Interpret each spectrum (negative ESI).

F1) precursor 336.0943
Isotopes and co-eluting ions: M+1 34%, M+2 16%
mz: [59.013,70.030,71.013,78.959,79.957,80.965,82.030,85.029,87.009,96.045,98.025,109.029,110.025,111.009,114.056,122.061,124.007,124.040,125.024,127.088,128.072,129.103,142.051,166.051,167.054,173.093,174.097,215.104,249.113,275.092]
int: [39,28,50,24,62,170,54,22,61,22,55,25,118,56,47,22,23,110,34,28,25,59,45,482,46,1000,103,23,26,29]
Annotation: Tentative formulas, best first: C13H14N5O6-, score 0.17. Low-mass fragments fit 173.093 C7H13N2O3-, 129.103 C6H13N2O-, 124.040 C6H6NO2-, 111.009 C5H3O3-, 110.025 C5H4NO2-, 98.025 C4H4NO2-, 87.009 C3H3O3-, 82.030 C4H4NO-. Eluted at 15.5 min. Collision energy 77.

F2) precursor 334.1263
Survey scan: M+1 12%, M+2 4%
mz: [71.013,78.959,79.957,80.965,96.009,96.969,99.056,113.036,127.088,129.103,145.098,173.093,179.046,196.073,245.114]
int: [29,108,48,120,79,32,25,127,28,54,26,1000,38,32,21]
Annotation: Tentative formulas, best first: C13H24N3O3S2-, score 0.11; C12H20N3O8-, score 0.09. Low-mass fragments fit 173.093 C7H13N2O3-, 129.103 C6H13N2O-, 113.036 C4H5N2O2-, 96.009 C4H2NO2-. Eluted at 15.5 min. Collision energy 77.

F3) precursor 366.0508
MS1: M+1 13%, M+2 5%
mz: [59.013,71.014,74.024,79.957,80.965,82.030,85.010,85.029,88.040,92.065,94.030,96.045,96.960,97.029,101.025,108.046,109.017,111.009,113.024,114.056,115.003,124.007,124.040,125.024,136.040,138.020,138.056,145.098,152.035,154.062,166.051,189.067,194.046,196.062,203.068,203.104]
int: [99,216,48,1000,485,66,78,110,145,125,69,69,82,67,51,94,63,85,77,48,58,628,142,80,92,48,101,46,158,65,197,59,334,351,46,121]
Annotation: Tentative formulas, best first: C12H16NO10S-, score 0.54. The first would be C12H17NO10S as [M-H]-. Under C12H16NO10S-: peaks explained: 196.062 C9H10NO4-, 194.046 C9H8NO4-, 166.051 C8H8NO3-, 152.035 C7H6NO3-, 138.056 C7H8NO2-, 138.020 C6H4NO3-, 136.040 C7H6NO2-, 125.024 C6H5O3-, 124.040 C6H6NO2-, 124.007 C2H6NO3S-, 115.003 C4H3O4-, 114.056 C5H8NO2-, 113.024 C5H5O3-, 111.009 C5H3O3-, 108.046 C6H6NO-, 101.025 C4H5O3-, 97.029 C5H5O2-, 96.960 HO4S-, 96.045 C5H6NO-, 94.030 C5H4NO-, 88.040 C3H6NO2-, 85.029 C4H5O2-, 82.030 C4H4NO-, 80.965 HO3S-, 74.024 C2H4NO2-, 71.014 C3H3O2-, 59.013 C2H3O2-. Eluted at 15.5 min. Collision energy 77.

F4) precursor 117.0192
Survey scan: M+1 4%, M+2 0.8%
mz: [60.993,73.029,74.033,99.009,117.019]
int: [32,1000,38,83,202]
assignment: [null,"C3H5O2- (loss of CO2)",null,"C4H3O3- (loss of H2O)","C4H5O4- precursor"]
Annotation: [M-H]- of C4H6O4, probably Succinic acid, O=C(O)CCC(=O)O. Estimated probability 0.72. Eluted at 15.6 min. Collision energy 77.
Candidates for C4H6O4 [M-H]-, with the chance of each: 0.72 Succinic acid, O=C(O)CCC(=O)O; 0.28 not listed

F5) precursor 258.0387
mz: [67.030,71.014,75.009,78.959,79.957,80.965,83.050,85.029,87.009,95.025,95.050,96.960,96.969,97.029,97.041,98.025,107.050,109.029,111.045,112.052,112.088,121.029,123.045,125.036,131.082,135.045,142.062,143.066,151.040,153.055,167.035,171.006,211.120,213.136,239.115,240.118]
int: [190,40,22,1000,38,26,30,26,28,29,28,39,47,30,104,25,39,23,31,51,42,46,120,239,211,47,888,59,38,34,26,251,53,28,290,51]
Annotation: Ion formula probably C6H13NO8P-. Much of the strong signal is not assigned to this ion. Eluted at 15.6 min. Collision energy 77.

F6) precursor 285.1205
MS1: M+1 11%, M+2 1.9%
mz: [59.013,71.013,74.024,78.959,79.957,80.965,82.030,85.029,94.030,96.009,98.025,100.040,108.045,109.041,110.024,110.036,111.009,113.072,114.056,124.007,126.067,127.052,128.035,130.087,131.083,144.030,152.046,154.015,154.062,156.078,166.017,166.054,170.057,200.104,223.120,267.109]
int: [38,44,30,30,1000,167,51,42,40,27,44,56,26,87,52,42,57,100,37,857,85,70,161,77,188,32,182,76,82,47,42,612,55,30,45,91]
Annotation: Low-mass fragments fit 170.057 C6H8N3O3-, 154.062 C6H8N3O2-, 154.015 C6H4NO4-, 152.046 C6H6N3O2-, 131.083 C5H11N2O2-, 130.087 C6H12NO2-, 128.035 C5H6NO3-, 127.052 C5H7N2O2-, 126.067 C5H8N3O-, 113.072 C5H9N2O-, 111.009 C5H3O3-, 110.024 C5H4NO2-, 109.041 C5H5N2O-, 100.040 C4H6NO2-, 82.030 C4H4NO-. Eluted at 15.6 min. Collision energy 77.

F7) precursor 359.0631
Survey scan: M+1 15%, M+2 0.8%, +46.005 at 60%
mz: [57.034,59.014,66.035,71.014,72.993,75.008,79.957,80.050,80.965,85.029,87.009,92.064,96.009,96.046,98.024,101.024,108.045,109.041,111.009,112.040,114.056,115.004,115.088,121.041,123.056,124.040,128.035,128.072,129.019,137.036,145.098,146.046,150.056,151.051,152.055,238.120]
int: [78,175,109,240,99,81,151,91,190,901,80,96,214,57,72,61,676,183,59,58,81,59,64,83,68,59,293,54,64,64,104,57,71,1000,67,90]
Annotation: Low-mass fragments fit 146.046 C5H8NO4-, 145.098 C6H13N2O2-, 129.019 C5H5O4-, 128.072 C6H10NO2-, 128.035 C5H6NO3-, 124.040 C6H6NO2-, 123.056 C6H7N2O-, 115.088 C5H11N2O-, 115.004 C4H3O4-, 114.056 C5H8NO2-, 112.040 C5H6NO2-, 111.009 C5H3O3-, 109.041 C5H5N2O-, 108.045 C6H6NO-, 101.024 C4H5O3-, 98.024 C4H4NO2-, 96.046 C5H6NO-, 96.009 C4H2NO2-, 87.009 C3H3O3-, 85.029 C4H5O2-, 80.050 C5H6N-, 75.008 C2H3O3-, 72.993 C2HO3-, 71.014 C3H3O2-, 66.035 C4H4N-, 59.014 C2H3O2-, 57.034 C3H5O-. Eluted at 15.6 min. Collision energy 77.

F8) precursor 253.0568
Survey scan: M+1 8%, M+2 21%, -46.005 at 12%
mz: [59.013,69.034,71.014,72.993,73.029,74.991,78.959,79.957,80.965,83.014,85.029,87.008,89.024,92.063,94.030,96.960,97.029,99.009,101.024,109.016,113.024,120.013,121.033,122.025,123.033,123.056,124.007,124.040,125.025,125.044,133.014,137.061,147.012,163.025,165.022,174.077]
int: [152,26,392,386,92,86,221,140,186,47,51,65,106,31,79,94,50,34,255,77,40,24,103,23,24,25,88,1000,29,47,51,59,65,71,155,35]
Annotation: Precursor loses C6H12O6 to 72.993. Low-mass fragments fit 124.040 C6H6NO2-, 101.024 C4H5O3-, 94.030 C5H4NO-, 89.024 C3H5O3-, 87.008 C3H3O3-, 85.029 C4H5O2-, 73.029 C3H5O2-, 72.993 C2HO3-, 71.014 C3H3O2-, 59.013 C2H3O2-. Eluted at 15.6 min. Collision energy 77.

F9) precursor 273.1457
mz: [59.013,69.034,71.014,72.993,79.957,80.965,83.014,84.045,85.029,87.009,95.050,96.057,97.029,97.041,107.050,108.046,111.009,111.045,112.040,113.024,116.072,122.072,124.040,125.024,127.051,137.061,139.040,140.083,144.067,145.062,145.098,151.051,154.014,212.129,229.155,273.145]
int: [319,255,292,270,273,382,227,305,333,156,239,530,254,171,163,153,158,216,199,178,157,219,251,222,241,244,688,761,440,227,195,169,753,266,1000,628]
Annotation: Precursor loses CO2 to 229.155. Low-mass fragments fit 145.098 C6H13N2O2-, 145.062 C5H9N2O3-, 144.067 C6H10NO3-, 140.083 C6H10N3O-, 139.040 C7H7O3-, 137.061 C8H9O2-, 127.051 C5H7N2O2-, 125.024 C6H5O3-, 124.040 C6H6NO2-, 122.072 C6H8N3-, 116.072 C5H10NO2-, 113.024 C5H5O3-, 112.040 C5H6NO2-, 111.045 C6H7O2-, 111.009 C5H3O3-, 108.046 C6H6NO-, 107.050 C7H7O-, 97.041 C4H5N2O-, 97.029 C5H5O2-, 96.057 C4H6N3-, 95.050 C6H7O-, 87.009 C3H3O3-, 85.029 C4H5O2-, 84.045 C4H6NO-, 83.014 C4H3O2-, 72.993 C2HO3-, 71.014 C3H3O2-, 69.034 C4H5O-, 59.013 C2H3O2-. Possible markers: 113.024 (hexuronic acid or hexose fragment). The spectrum may be mixed. Eluted at 15.6 min. Collision energy 77.

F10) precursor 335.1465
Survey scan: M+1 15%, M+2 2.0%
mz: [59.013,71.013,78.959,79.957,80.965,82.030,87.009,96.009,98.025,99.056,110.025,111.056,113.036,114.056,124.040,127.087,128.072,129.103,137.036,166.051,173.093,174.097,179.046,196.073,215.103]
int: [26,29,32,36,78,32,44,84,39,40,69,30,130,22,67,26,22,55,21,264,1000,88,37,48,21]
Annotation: Tentative formulas, best first: C13H23N2O8-, score 0.40. Precursor loses C6H10O5 to 173.093. Low-mass fragments fit 173.093 C7H13N2O3-, 129.103 C6H13N2O-, 124.040 C6H6NO2-, 113.036 C4H5N2O2-, 110.025 C5H4NO2-, 96.009 C4H2NO2-. Eluted at 15.7 min. Collision energy 77.

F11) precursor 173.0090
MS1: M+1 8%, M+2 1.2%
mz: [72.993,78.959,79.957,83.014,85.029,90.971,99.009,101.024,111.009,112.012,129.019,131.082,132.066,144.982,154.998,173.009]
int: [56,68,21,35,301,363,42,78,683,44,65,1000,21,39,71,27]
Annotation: Likely formula C6H6O6 ([M-H]-, ion C6H5O6-). Much of the strong signal is not assigned to this ion. Eluted at 15.7 min. Collision energy 77.

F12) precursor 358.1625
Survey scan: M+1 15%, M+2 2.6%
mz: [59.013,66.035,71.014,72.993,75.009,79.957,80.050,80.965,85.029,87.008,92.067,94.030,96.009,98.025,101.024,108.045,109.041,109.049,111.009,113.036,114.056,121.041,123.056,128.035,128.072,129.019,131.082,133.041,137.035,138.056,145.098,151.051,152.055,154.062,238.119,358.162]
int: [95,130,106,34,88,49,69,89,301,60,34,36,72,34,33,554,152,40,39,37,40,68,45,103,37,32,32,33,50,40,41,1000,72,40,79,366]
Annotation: Tentative formulas, best first: C15H24N3O7-, score 0.13. Low-mass fragments fit 128.035 C5H6NO3-, 109.041 C5H5N2O-, 108.045 C6H6NO-, 96.009 C4H2NO2-, 87.008 C3H3O3-, 85.029 C4H5O2-, 80.050 C5H6N-, 75.009 C2H3O3-, 71.014 C3H3O2-, 66.035 C4H4N-, 59.013 C2H3O2-. Eluted at 15.7 min. Collision energy 77.

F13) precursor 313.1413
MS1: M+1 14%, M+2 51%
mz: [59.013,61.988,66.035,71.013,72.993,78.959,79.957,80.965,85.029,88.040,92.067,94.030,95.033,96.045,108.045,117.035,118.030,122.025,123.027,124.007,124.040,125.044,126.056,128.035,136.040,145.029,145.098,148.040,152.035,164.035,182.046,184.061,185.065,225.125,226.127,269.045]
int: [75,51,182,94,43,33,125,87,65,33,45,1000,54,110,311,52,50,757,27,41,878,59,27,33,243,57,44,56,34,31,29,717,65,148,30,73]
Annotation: Low-mass fragments fit 124.040 C6H6NO2-, 108.045 C6H6NO-, 96.045 C5H6NO-, 94.030 C5H4NO-, 85.029 C4H5O2-, 71.013 C3H3O2-, 66.035 C4H4N-, 59.013 C2H3O2-. Eluted at 15.7 min. Collision energy 77.

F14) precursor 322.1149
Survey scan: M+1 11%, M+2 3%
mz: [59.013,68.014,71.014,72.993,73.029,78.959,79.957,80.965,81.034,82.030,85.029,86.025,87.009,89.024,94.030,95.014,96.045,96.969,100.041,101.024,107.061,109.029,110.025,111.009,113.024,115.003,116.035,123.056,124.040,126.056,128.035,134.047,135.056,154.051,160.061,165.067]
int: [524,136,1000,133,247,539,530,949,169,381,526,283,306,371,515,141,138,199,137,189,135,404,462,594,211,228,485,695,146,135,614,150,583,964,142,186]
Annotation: Tentative formulas, best first: C13H24NO4S2-, score 0.15. Precursor loses C6H10O5 to 160.061. Low-mass fragments fit 160.061 C6H10NO4-, 154.051 C7H8NO3-, 134.047 C5H4N5-, 128.035 C5H6NO3-, 126.056 C6H8NO2-, 124.040 C6H6NO2-, 123.056 C6H7N2O-, 116.035 C4H6NO3-, 115.003 C4H3O4-, 113.024 C5H5O3-, 111.009 C5H3O3-, 110.025 C5H4NO2-, 109.029 C6H5O2-, 107.061 C6H7N2-, 101.024 C4H5O3-, 100.041 C4H6NO2-, 96.045 C5H6NO-, 95.014 C5H3O2-, 94.030 C5H4NO-, 89.024 C3H5O3-, 87.009 C3H3O3-, 86.025 C3H4NO2-, 85.029 C4H5O2-, 82.030 C4H4NO-, 81.034 C5H5O-, 73.029 C3H5O2-, 72.993 C2HO3-, 71.014 C3H3O2-, 68.014 C3H2NO-, 59.013 C2H3O2-. Possible markers: 134.047 (deprotonated adenine), 113.024 (hexuronic acid or hexose fragment), 89.024 (lactate). Eluted at 15.7 min. Collision energy 77.

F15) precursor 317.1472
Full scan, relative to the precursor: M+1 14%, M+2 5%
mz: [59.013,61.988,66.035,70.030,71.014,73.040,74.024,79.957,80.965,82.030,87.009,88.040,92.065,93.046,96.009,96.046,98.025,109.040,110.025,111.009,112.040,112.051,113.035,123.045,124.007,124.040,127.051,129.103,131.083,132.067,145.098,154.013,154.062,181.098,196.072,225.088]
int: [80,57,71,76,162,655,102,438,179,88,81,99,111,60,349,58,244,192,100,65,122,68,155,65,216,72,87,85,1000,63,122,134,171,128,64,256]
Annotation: Low-mass fragments fit 154.062 C6H8N3O2-, 145.098 C6H13N2O2-, 132.067 C5H10NO3-, 131.083 C5H11N2O2-, 129.103 C6H13N2O-, 127.051 C5H7N2O2-, 124.040 C6H6NO2-, 123.045 C7H7O2-, 113.035 C4H5N2O2-, 112.051 C4H6N3O-, 112.040 C5H6NO2-, 111.009 C5H3O3-, 110.025 C5H4NO2-, 109.040 C5H5N2O-, 98.025 C4H4NO2-, 96.046 C5H6NO-, 96.009 C4H2NO2-, 93.046 C5H5N2-, 88.040 C3H6NO2-, 87.009 C3H3O3-, 82.030 C4H4NO-, 74.024 C2H4NO2-, 73.040 C2H5N2O-, 71.014 C3H3O2-, 70.030 C3H4NO-, 66.035 C4H4N-, 59.013 C2H3O2-. Eluted at 15.7 min. Collision energy 77.

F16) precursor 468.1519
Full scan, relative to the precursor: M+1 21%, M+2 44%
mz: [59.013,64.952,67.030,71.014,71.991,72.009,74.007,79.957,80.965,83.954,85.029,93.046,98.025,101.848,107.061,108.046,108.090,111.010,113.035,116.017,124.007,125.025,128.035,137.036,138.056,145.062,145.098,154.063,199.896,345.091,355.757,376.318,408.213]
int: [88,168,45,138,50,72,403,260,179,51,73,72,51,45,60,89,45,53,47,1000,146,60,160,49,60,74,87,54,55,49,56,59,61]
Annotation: Low-mass fragments fit 145.098 C6H13N2O2-, 145.062 C5H9N2O3-, 138.056 C7H8NO2-, 128.035 C5H6NO3-, 125.025 C6H5O3-, 108.046 C6H6NO-, 107.061 C6H7N2-, 98.025 C4H4NO2-, 93.046 C5H5N2-, 85.029 C4H5O2-, 72.009 C2H2NO2-, 71.014 C3H3O2-, 59.013 C2H3O2-. Eluted at 15.7 min. Collision energy 77.

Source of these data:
Source given for the study: Mus musculus
Acquired on: Thermo Q Exactive Orbitrap
Sample: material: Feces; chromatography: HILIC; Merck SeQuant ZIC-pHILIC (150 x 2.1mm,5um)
Project: Human to mouse microbiota transfer model demonstrates disease-modifying effects of the short-chain fatty acid biotherapy modified microbiota
